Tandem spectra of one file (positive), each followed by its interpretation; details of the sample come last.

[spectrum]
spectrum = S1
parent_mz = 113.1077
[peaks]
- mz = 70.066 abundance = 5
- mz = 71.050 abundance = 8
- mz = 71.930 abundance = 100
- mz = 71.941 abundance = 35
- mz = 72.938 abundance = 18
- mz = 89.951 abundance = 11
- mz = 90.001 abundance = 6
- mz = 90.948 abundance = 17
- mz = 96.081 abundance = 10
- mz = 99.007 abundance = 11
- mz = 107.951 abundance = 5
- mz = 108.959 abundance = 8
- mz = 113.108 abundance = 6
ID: Best ion formula, uncertain: C6H13N2+. This spectrum alone may not be enough to confirm it. Much of the strong signal is not assigned to this ion. RT = 31.8 min

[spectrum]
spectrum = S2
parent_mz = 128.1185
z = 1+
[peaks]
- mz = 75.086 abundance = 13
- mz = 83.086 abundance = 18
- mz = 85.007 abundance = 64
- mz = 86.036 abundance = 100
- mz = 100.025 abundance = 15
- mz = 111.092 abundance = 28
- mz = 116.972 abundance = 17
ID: The ion is C6H14N3+. A better scan would help confirm this. RT = 31.8 min

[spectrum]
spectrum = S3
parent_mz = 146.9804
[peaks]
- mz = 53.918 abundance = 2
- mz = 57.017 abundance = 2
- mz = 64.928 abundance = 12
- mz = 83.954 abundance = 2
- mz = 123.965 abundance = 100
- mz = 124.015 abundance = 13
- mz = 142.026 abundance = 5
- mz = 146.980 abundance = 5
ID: Likely inorganic or metal-containing ion. A better scan would help confirm this. RT = 31.7 min

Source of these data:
Instrument: Q Exactive
Method: iterative inclusion list acquisition
Run type: pooled QC
Data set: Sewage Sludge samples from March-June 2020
